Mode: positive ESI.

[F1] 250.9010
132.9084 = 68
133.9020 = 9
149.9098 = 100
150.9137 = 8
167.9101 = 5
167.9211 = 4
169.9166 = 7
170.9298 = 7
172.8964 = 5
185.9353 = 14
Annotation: Reads as inorganic or metal-containing ion. Confidence 0.80. Observed at 17 s.

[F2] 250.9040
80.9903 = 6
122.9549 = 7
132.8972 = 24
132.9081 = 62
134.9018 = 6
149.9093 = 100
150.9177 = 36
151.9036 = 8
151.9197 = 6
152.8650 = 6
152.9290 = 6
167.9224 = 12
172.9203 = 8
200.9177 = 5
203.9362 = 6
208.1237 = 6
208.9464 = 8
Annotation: Reads as inorganic or metal-containing ion. Confidence 0.80. Observed at 18 s.

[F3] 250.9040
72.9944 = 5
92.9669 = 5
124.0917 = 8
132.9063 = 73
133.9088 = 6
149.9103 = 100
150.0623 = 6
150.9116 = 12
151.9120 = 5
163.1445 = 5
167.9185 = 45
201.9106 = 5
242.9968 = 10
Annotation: Reads as inorganic or metal-containing ion. Confidence 0.80. Observed at 18 s.

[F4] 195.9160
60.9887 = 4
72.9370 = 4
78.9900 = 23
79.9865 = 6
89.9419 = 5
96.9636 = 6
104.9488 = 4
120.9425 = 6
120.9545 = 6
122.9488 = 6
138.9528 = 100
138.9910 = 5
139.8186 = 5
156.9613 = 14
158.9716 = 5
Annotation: Reads as inorganic or metal-containing ion. Confidence 0.80. Observed at 19 s.

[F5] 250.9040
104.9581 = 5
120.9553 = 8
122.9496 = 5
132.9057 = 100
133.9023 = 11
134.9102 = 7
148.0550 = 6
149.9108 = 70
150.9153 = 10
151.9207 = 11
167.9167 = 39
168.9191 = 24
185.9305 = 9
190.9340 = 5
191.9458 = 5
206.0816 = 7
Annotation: Reads as inorganic or metal-containing ion. Confidence 0.80. Observed at 21 s.

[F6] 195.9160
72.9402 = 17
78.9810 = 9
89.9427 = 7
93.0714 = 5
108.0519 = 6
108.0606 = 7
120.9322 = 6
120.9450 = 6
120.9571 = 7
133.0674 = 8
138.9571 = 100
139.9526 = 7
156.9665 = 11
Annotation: Reads as inorganic or metal-containing ion. Confidence 0.80. Observed at 23 s.

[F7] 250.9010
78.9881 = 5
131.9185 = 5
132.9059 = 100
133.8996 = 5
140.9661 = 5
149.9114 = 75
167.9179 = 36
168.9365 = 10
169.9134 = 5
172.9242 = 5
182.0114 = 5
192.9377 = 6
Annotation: Reads as inorganic or metal-containing ion. Confidence 0.80. Observed at 24 s.

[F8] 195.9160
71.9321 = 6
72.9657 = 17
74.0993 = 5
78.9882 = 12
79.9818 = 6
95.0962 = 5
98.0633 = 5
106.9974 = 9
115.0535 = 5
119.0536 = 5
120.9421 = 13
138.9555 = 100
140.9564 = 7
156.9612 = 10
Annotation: Reads as inorganic or metal-containing ion. Confidence 0.80. Observed at 24 s.

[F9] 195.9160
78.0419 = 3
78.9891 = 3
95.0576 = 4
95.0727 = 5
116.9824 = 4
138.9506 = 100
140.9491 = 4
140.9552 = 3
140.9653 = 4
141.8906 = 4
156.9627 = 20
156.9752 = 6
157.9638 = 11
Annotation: Reads as inorganic or metal-containing ion. Confidence 0.80. Observed at 28 s.

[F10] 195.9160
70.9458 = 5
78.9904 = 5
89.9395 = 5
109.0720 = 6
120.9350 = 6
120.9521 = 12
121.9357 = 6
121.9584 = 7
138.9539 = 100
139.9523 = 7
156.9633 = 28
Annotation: Reads as inorganic or metal-containing ion. Confidence 0.80. Observed at 30 s.

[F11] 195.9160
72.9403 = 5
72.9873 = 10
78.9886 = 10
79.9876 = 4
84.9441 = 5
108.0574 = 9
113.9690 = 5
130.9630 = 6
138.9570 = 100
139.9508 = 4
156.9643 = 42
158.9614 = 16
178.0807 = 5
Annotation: Reads as inorganic or metal-containing ion. Confidence 0.65. Observed at 34 s.

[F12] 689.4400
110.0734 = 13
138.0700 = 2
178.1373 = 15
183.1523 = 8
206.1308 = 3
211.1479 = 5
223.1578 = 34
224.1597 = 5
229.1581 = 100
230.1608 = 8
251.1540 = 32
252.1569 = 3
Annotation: [M+H]+ of C34H56N8O7; a weak lead is CC(C)CC(NC(=O)C1CCCN1C(=O)C(CC(C)C)NC(=O)C1CCCN1C(=O)C(CC(C)C)NC(=O)C(N)Cc1cnc[nH]1)C(=O)O or something close to it. Confidence 0.51. Observed at 35 s.
Peaks: 251.1540 C14H21NO3+• | 229.1581 C14H19N3+• | 223.1578 C11H19N4O+ | 178.1373 C12H18O+•
Candidates for C34H56N8O7 [M+H]+, with the chance of each: CC(C)CC(NC(=O)C1CCCN1C(=O)C(CC(C)C)NC(=O)C1CCCN1C(=O)C(CC(C)C)NC(=O)C(N)Cc1cnc[nH]1)C(=O)O, p=31% | CC(C)CC(N)C(=O)NC(Cc1cnc[nH]1)C(=O)NC(CC(C)C)C(=O)N1CCCC1C(=O)NC(CC(C)C)C(=O)N1CCCC1C(=O)O, p=4% | other, p=65%

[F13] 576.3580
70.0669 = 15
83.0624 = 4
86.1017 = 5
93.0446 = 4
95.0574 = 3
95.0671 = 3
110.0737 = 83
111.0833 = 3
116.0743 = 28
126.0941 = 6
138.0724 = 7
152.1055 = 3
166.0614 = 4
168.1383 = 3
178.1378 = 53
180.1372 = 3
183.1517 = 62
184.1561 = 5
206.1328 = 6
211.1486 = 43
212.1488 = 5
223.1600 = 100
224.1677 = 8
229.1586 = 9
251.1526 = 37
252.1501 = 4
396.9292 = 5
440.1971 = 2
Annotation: Ion formula probably C28H46N7O6+. This scan alone may not settle the call. Observed at 35 s.

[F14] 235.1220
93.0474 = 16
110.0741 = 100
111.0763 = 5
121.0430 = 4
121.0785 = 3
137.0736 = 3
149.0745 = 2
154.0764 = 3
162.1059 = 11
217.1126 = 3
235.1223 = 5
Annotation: [M+H]+ of C11H14N4O2, probably Cyclo(his-pro), O=C1C(Cc2cnc[nH]2)N=C(O)C2CCCN12. Class: Carboxylic acids and derivatives. This scan alone may not settle the call. Confidence 0.76. Observed at 36 s.
Candidates for C11H14N4O2 [M+H]+, with the chance of each: Cyclo(his-pro), O=C1C(Cc2cnc[nH]2)N=C(O)C2CCCN12, p=76% | other, p=24%

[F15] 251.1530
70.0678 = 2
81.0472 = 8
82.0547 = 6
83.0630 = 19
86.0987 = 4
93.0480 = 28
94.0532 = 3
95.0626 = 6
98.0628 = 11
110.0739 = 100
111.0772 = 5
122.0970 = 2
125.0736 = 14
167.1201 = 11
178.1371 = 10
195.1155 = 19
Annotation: Ion formula probably C12H19N4O2+. This spectrum alone may not be enough to confirm it. Some main peaks are unassigned, so the spectrum may be mixed. Observed at 37 s.

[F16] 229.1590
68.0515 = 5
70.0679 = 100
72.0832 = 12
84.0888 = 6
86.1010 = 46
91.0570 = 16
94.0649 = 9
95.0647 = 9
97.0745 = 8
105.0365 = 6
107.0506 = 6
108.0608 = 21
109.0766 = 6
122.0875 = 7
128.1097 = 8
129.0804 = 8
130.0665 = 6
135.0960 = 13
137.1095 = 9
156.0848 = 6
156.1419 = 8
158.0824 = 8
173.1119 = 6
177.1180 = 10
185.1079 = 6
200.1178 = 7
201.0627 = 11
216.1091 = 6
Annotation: By mass alone: 107.0506 C7H7O+. Observed at 38 s.

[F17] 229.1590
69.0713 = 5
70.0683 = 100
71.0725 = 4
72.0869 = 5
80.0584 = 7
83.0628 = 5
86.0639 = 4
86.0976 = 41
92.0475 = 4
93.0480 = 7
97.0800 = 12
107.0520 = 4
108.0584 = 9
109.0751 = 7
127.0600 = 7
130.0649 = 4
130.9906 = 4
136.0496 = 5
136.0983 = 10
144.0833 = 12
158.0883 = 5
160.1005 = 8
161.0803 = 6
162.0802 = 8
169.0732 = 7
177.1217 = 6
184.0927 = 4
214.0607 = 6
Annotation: No annotation. Observed at 39 s.

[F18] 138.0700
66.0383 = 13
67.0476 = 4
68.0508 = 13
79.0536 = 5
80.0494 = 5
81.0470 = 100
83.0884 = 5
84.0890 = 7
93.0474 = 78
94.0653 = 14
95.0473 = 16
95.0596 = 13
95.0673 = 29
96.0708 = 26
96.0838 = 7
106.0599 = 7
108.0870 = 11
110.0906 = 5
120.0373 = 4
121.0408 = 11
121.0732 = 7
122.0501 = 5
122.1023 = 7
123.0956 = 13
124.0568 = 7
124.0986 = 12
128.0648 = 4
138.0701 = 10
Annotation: Mass differences fit CH3NO to 93.0474. Observed at 40 s.

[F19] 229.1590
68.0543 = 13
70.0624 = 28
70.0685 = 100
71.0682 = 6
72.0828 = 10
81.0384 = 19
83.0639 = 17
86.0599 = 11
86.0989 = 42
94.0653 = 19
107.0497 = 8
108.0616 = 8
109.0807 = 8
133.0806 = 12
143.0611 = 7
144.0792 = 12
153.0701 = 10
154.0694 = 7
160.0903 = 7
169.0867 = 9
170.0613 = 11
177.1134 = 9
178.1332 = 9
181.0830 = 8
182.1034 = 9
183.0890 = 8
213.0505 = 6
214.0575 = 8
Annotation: By mass alone: 107.0497 C7H7O+. Observed at 42 s.

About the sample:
Source: Bacillus velezensis and Burkholderia glumae
Instrument: Xevo G2 Q-Tof
Preparation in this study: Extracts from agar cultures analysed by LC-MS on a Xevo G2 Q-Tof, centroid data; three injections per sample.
Run details: treatment: co-culture with B. glumae; setting: co-culture zone, pathogen side
Title: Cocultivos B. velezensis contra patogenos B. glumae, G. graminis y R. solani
